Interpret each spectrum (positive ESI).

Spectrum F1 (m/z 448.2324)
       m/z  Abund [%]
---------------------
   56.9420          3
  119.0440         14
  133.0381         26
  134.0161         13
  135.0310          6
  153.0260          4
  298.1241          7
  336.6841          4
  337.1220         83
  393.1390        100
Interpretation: Best ion formula, uncertain: C24H34NO7+. This scan alone may not settle the call. Some main peaks are unassigned, so the spectrum may be mixed. Observed at 11.6 min.

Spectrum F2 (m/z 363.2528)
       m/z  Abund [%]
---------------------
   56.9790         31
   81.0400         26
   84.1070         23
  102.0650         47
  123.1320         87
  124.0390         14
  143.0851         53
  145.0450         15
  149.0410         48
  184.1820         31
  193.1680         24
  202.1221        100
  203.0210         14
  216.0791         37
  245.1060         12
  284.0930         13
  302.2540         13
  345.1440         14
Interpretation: Best ion formula, uncertain: C22H35O4+. Some main peaks are unassigned, so the spectrum may be mixed. Observed at 11.6 min.

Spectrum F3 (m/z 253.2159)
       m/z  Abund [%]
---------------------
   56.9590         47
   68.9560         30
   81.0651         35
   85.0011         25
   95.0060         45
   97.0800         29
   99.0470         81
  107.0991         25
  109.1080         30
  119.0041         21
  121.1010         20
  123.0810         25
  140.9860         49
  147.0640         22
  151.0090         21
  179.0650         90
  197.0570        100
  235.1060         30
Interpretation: Unassigned. Observed at 11.6 min.

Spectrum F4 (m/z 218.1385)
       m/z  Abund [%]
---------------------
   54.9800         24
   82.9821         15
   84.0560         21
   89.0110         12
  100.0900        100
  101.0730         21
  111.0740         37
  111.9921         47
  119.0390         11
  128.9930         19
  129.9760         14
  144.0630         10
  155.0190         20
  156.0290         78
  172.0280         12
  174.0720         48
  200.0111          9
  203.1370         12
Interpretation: Best ion formula, uncertain: C10H20NO4+. Some main peaks are unassigned, so the spectrum may be mixed. Observed at 11.6 min.

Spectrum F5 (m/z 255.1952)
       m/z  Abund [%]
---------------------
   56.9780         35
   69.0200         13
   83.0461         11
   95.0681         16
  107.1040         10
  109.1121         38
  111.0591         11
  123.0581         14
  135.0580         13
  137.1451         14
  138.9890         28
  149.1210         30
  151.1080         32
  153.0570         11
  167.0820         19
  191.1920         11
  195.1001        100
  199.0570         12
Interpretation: Best ion formula, uncertain: C15H27O3+. This scan alone may not settle the call. Some main peaks are unassigned, so the spectrum may be mixed. Observed at 11.6 min.

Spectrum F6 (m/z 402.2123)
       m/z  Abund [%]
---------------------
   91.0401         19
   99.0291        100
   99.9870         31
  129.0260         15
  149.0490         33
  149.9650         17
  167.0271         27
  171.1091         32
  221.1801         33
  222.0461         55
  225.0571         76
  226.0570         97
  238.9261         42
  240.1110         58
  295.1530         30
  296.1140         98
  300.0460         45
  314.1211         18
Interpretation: Reads as siloxane background ion. This scan alone may not settle the call. Observed at 11.6 min.

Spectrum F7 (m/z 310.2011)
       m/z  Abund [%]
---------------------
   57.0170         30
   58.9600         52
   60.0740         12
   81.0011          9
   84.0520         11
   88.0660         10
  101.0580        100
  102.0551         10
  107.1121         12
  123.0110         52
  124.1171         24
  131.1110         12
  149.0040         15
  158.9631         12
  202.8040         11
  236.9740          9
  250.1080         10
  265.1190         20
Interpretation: Best ion formula, uncertain: C17H28NO4+. Some main peaks are unassigned, so the spectrum may be mixed. Observed at 11.6 min.

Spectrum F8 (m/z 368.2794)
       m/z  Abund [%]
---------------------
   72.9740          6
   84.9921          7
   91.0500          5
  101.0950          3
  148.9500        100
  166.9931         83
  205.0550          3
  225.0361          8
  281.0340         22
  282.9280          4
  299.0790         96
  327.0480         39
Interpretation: Best ion formula, uncertain: C21H38NO4+. Some main peaks are unassigned, so the spectrum may be mixed. Observed at 11.7 min.

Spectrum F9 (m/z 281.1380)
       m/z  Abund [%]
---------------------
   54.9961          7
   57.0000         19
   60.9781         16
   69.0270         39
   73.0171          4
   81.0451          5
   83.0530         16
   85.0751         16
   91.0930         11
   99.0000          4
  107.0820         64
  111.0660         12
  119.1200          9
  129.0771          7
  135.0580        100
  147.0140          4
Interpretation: The ion is C15H21O5+. This scan alone may not settle the call. Some main peaks are unassigned, so the spectrum may be mixed. Observed at 11.7 min.

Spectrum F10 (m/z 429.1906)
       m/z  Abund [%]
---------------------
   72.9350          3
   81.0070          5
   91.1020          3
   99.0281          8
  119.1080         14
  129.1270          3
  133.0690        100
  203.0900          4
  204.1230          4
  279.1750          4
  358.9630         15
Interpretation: Best ion formula, uncertain: C24H29O7+. This ion alone may not settle the call. Some main peaks are unassigned, so the spectrum may be mixed. Observed at 11.7 min.

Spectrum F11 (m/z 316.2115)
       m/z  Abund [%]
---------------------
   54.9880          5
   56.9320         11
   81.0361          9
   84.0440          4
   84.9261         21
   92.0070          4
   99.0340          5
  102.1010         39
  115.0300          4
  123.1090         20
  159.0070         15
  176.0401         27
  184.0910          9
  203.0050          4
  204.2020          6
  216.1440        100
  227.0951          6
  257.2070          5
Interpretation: The ion is C16H30NO5+. This scan alone may not settle the call. Some main peaks are unassigned, so the spectrum may be mixed. Observed at 11.7 min.

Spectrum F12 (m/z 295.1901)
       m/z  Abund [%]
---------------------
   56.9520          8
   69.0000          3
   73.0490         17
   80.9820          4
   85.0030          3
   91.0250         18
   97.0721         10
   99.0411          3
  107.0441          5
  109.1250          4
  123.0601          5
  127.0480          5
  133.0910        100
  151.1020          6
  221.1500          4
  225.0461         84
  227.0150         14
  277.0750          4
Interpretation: Best ion formula, uncertain: C17H27O4+. This scan alone may not settle the call. Some main peaks are unassigned, so the spectrum may be mixed. Observed at 11.7 min.

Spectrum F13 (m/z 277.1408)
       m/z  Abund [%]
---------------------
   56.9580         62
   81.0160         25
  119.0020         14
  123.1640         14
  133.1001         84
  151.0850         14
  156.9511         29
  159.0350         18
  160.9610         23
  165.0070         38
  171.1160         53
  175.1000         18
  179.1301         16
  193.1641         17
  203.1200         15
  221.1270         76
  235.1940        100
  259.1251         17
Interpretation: Best ion formula, uncertain: C14H22NaO4+. This ion alone may not settle the call. Some main peaks are unassigned, so the spectrum may be mixed. Observed at 11.7 min.

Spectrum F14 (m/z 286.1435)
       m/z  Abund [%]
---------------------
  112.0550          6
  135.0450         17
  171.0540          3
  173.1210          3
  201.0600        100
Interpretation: Best ion formula, uncertain: C17H20NO3+. Some main peaks are unassigned, so the spectrum may be mixed. Observed at 11.7 min.

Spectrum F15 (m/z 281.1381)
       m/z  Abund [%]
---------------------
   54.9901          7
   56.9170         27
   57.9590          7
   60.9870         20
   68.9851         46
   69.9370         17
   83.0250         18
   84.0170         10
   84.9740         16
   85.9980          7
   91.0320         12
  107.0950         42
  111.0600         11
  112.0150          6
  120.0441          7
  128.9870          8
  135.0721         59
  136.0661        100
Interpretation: The ion is C15H21O5+. This scan alone may not settle the call. Some main peaks are unassigned, so the spectrum may be mixed. Observed at 11.7 min.

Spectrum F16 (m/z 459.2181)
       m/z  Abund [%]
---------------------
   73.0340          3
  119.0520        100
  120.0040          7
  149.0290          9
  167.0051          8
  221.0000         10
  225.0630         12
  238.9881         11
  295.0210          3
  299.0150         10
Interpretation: Reads as siloxane background ion. This scan alone may not settle the call. Observed at 11.7 min.

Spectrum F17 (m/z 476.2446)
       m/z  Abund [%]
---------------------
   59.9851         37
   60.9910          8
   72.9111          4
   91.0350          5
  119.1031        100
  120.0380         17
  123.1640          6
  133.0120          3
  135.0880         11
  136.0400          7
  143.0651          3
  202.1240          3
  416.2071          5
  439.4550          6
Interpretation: Reads as siloxane background ion. This scan alone may not settle the call. Observed at 11.7 min.

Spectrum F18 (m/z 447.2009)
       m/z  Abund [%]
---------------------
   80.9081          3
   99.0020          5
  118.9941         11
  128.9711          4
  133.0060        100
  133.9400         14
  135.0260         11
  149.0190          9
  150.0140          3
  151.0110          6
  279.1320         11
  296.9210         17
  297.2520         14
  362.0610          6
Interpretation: Best ion formula, uncertain: C24H31O8+. This scan alone may not settle the call. Some main peaks are unassigned, so the spectrum may be mixed. Observed at 11.7 min.

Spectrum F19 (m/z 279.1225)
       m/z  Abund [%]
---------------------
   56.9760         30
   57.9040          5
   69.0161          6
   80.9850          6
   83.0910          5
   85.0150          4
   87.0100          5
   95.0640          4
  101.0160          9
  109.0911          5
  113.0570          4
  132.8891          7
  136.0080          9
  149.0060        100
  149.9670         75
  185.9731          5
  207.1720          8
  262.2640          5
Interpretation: The ion is C15H19O5+. This scan alone may not settle the call. Some main peaks are unassigned, so the spectrum may be mixed. Observed at 11.7 min.

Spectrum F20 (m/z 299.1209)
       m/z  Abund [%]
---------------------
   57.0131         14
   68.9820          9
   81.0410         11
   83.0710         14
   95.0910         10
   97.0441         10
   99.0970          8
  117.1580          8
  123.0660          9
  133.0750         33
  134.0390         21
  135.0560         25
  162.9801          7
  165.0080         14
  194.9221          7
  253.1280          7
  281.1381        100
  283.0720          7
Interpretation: No annotation. Observed at 11.7 min.

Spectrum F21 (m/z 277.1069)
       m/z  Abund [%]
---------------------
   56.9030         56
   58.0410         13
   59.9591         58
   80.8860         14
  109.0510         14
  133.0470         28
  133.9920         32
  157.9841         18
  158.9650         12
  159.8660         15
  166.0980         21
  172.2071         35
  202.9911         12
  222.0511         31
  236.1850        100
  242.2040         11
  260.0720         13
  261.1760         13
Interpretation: Best ion formula, uncertain: C15H17O5+. This scan alone may not settle the call. Some main peaks are unassigned, so the spectrum may be mixed. Observed at 11.7 min.

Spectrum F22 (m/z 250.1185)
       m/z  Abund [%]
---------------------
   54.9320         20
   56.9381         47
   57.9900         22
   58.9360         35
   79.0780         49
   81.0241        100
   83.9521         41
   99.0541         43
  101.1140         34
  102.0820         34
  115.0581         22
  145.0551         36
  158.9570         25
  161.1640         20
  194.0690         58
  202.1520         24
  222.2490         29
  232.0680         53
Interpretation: No confident match or formula. Observed at 11.7 min.

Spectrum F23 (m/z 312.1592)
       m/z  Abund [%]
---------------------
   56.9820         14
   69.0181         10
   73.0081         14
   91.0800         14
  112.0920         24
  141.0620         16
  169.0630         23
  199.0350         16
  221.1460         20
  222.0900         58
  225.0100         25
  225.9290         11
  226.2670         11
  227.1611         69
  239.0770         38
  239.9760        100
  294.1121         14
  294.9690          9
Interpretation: Best ion formula, uncertain: C19H22NO3+. Some main peaks are unassigned, so the spectrum may be mixed. Observed at 11.7 min.

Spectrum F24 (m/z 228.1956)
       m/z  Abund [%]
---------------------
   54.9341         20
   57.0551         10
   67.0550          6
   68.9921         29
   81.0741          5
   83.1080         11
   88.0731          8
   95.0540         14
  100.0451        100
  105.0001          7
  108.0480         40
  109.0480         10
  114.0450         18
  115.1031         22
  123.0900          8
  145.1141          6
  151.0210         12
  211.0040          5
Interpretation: Best ion formula, uncertain: C13H26NO2+. Some main peaks are unassigned, so the spectrum may be mixed. Observed at 11.7 min.

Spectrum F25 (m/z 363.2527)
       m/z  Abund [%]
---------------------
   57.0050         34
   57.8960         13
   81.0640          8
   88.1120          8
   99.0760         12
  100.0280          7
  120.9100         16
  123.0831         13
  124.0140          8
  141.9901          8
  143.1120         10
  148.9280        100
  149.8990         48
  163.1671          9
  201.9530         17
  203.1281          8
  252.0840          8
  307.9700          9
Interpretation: Best ion formula, uncertain: C22H35O4+. Some main peaks are unassigned, so the spectrum may be mixed. Observed at 11.7 min.

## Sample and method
Species: Homo sapiens
MS platform: Orbitrap Eclipse
Preparation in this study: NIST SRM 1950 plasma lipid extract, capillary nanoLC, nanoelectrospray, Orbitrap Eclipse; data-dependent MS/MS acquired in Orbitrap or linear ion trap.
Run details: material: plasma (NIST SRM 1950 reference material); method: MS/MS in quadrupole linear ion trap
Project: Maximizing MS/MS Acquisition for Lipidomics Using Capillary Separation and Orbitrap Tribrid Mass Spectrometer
